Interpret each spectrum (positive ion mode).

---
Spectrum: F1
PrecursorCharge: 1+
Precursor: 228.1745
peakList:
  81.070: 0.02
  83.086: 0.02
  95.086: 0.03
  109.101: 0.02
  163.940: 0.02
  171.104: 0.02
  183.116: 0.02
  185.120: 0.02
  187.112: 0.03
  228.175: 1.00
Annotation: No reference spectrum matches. No formula scored well. Low-mass fragments fit 109.101 C8H13+, 95.086 C7H11+, 83.086 C6H11+, 81.070 C6H9+. Eluted at 7.7 min.

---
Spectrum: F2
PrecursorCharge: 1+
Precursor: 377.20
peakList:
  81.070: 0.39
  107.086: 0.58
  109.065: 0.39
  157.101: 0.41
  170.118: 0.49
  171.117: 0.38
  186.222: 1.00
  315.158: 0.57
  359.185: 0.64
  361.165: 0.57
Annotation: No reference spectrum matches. No formula scored well. Low-mass fragments fit 171.117 C13H15+, 157.101 C12H13+, 107.086 C8H11+, 81.070 C6H9+. Eluted at 7.7 min.

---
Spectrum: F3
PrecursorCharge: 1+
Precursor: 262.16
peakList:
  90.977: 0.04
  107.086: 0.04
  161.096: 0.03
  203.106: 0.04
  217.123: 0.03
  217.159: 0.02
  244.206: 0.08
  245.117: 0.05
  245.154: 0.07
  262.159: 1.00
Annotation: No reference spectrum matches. No formula scored well. Eluted at 7.7 min.

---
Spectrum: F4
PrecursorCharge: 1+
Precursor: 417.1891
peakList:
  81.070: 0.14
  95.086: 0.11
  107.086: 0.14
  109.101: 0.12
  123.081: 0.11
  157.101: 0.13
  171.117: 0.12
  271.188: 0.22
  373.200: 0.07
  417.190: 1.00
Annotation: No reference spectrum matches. No formula scored well. Low-mass fragments fit 171.117 C13H15+, 157.101 C12H13+, 109.101 C8H13+, 107.086 C8H11+, 95.086 C7H11+, 81.070 C6H9+. Eluted at 7.7 min.

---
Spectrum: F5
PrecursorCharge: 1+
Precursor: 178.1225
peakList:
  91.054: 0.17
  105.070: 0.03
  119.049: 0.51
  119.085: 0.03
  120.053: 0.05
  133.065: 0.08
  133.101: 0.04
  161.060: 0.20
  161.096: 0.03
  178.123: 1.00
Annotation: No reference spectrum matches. No formula scored well. Low-mass fragments fit 133.101 C10H13+, 119.085 C9H11+, 105.070 C8H9+, 91.054 C7H7+. Eluted at 7.8 min.

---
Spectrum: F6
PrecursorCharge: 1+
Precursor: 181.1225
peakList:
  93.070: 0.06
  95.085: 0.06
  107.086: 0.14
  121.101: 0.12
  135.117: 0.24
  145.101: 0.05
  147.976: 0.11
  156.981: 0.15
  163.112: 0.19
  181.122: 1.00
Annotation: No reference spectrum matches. No formula scored well. Low-mass fragments fit 135.117 C10H15+, 121.101 C9H13+, 107.086 C8H11+, 95.085 C7H11+, 93.070 C7H9+. Eluted at 7.8 min.

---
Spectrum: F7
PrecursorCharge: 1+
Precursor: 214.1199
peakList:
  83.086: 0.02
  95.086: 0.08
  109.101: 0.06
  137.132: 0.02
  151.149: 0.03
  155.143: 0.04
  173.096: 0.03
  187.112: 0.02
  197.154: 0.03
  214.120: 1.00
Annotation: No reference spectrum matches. No formula scored well. Low-mass fragments fit 137.132 C10H17+, 109.101 C8H13+, 95.086 C7H11+, 83.086 C6H11+. Eluted at 7.8 min.

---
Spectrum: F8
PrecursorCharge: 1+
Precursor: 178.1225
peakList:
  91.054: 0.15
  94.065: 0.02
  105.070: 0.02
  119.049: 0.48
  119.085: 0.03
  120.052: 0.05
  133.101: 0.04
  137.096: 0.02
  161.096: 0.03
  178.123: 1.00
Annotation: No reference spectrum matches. No formula scored well. Low-mass fragments fit 133.101 C10H13+, 119.085 C9H11+, 91.054 C7H7+. Eluted at 7.9 min.

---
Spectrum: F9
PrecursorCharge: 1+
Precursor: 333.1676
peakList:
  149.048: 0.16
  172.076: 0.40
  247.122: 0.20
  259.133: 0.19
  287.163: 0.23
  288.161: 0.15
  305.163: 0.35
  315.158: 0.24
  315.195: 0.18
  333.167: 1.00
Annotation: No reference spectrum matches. No formula scored well. Eluted at 7.9 min.

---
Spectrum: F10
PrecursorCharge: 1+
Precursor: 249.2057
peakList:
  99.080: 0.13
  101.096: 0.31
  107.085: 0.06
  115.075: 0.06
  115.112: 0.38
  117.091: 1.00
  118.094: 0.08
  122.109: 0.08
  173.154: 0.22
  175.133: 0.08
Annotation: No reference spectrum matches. No formula scored well. Eluted at 7.9 min.

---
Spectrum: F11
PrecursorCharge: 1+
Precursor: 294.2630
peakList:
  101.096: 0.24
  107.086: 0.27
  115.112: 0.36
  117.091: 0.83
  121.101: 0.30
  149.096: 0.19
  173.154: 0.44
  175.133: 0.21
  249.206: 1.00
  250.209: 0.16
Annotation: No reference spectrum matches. No formula scored well. Eluted at 7.9 min.

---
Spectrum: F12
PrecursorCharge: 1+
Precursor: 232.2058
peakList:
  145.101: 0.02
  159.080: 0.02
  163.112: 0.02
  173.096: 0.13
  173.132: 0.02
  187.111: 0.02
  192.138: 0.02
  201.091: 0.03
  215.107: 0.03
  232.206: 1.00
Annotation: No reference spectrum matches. No formula scored well. Low-mass fragments fit 145.101 C11H13+. Eluted at 7.9 min.

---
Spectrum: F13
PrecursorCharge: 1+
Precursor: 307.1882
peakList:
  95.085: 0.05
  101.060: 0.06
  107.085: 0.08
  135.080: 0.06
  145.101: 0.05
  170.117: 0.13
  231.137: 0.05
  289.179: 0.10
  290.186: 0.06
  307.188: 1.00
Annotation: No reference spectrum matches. No formula scored well. Low-mass fragments fit 145.101 C11H13+, 95.085 C7H11+. Eluted at 7.9 min.

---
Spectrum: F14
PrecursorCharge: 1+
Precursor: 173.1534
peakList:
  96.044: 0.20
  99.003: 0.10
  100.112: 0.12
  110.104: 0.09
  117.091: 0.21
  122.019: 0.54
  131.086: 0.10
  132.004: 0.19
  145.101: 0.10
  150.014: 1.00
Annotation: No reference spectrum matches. No formula scored well. Low-mass fragments fit 100.112 C6H14N+. Eluted at 7.9 min.

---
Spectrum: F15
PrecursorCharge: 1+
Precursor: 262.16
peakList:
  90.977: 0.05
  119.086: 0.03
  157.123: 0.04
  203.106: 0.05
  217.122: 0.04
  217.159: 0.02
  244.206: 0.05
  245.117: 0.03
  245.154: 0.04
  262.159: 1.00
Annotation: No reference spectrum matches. No formula scored well. Eluted at 8.0 min.

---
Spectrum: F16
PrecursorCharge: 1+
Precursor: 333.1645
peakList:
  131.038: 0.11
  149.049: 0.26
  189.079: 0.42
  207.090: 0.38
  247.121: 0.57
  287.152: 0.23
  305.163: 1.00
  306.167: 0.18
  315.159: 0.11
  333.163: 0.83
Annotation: Reads as metal adduct ion. (p = 0.54). Eluted at 8.0 min.

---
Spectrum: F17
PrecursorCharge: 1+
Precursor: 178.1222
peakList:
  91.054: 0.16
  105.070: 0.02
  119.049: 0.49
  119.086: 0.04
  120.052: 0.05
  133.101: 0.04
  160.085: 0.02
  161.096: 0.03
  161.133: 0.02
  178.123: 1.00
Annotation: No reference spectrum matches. No formula scored well. Low-mass fragments fit 133.101 C10H13+, 119.086 C9H11+, 91.054 C7H7+. Eluted at 8.0 min.

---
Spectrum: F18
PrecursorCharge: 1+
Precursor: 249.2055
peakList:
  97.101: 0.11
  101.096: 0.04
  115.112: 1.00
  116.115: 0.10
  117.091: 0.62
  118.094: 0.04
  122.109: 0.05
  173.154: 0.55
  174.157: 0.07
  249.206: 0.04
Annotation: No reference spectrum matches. No formula scored well. Eluted at 8.0 min.

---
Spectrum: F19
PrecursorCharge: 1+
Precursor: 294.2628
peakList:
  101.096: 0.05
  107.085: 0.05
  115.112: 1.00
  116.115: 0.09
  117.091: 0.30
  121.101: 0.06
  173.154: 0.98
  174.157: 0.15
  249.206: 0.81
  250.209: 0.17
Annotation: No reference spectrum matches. No formula scored well. Eluted at 8.0 min.

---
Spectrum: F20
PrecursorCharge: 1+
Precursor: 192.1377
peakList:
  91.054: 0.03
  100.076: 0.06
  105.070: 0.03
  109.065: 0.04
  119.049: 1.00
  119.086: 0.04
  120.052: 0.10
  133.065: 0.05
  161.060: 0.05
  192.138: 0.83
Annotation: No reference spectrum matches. No formula scored well. Eluted at 8.0 min.

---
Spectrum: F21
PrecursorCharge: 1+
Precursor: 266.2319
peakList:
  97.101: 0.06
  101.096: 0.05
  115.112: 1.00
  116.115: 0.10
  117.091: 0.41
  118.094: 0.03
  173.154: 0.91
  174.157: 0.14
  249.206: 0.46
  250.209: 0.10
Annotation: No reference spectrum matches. No formula scored well. Eluted at 8.0 min.

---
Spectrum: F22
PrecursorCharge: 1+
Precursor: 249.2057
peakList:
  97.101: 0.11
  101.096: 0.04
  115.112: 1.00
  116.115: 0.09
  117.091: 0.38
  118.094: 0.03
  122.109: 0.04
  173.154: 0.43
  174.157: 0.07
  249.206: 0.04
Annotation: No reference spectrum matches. No formula scored well. Eluted at 8.1 min.

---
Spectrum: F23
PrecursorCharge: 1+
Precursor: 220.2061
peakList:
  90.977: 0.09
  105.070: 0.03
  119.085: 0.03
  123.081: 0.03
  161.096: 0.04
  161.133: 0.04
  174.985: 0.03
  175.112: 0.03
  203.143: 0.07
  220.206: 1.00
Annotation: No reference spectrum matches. No formula scored well. Low-mass fragments fit 161.133 C12H17+, 119.085 C9H11+, 105.070 C8H9+. Eluted at 8.1 min.

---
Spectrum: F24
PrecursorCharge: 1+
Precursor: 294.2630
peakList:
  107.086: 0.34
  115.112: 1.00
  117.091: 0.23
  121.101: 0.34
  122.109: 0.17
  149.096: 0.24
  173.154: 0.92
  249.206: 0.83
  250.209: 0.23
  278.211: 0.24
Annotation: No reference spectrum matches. No formula scored well. Eluted at 8.1 min.

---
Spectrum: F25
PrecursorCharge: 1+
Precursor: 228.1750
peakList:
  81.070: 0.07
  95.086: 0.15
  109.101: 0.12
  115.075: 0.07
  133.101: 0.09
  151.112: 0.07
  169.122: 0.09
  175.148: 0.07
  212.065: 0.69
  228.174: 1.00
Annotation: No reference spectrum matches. No formula scored well. Low-mass fragments fit 133.101 C10H13+, 109.101 C8H13+, 95.086 C7H11+, 81.070 C6H9+. Eluted at 8.1 min.

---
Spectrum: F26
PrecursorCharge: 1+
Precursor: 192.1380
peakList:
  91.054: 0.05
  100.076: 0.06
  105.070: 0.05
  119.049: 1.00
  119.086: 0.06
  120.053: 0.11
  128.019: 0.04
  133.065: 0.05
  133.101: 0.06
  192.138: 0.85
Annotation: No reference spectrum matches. No formula scored well. Low-mass fragments fit 133.101 C10H13+, 119.086 C9H11+. Eluted at 8.1 min.

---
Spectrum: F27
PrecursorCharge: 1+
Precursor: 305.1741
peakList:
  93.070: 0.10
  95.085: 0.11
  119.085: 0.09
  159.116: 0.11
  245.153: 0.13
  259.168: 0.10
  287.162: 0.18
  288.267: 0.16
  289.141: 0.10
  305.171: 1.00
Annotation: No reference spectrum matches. No formula scored well. Low-mass fragments fit 95.085 C7H11+, 93.070 C7H9+. Eluted at 8.1 min.

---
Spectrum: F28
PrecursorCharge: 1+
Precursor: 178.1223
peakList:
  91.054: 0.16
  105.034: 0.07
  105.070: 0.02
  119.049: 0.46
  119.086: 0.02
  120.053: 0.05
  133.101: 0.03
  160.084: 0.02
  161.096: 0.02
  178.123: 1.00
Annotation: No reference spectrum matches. No formula scored well. Low-mass fragments fit 133.101 C10H13+, 91.054 C7H7+. Eluted at 8.2 min.

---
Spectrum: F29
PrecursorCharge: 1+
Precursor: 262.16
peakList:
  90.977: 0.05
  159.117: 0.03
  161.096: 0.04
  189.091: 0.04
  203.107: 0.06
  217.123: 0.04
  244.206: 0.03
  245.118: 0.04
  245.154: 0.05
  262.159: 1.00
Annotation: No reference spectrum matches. No formula scored well. Eluted at 8.2 min.

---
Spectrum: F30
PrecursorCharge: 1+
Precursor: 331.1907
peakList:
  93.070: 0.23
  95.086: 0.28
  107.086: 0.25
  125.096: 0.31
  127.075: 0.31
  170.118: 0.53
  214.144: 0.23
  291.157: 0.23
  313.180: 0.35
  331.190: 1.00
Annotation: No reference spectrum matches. No formula scored well. Low-mass fragments fit 107.086 C8H11+, 95.086 C7H11+, 93.070 C7H9+. Eluted at 8.2 min.

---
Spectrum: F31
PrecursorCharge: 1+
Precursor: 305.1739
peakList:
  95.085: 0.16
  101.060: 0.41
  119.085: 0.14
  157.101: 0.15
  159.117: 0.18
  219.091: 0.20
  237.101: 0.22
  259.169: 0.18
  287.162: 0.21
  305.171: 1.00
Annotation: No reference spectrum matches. No formula scored well. Low-mass fragments fit 159.117 C12H15+, 119.085 C9H11+, 95.085 C7H11+. Eluted at 8.2 min.

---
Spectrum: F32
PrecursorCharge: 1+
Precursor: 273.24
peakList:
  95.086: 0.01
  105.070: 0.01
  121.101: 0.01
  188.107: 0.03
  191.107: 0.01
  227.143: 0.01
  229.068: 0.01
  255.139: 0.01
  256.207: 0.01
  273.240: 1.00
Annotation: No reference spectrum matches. No formula scored well. Eluted at 8.2 min.

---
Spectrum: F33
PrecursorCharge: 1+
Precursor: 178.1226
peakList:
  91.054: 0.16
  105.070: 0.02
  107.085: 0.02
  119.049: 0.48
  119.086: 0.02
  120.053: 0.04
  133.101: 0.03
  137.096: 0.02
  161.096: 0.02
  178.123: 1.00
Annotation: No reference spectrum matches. No formula scored well. Low-mass fragments fit 133.101 C10H13+, 91.054 C7H7+. Eluted at 8.2 min.

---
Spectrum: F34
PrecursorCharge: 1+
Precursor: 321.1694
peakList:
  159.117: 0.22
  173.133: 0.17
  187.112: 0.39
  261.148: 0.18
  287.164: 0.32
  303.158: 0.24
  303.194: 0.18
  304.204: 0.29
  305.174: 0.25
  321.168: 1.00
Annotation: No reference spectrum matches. No formula scored well. Low-mass fragments fit 173.133 C13H17+, 159.117 C12H15+. Eluted at 8.3 min.

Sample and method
Source given for the study: environmental samples
Mass spectrometer: Q Exactive
Preparation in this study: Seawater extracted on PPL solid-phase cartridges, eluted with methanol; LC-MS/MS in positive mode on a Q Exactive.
Extract: PPL solid-phase extraction
Method: positive mode
Material: seawater dissolved organic matter
Project: Marine DOM Hawaii K-Bay Survey
Accession: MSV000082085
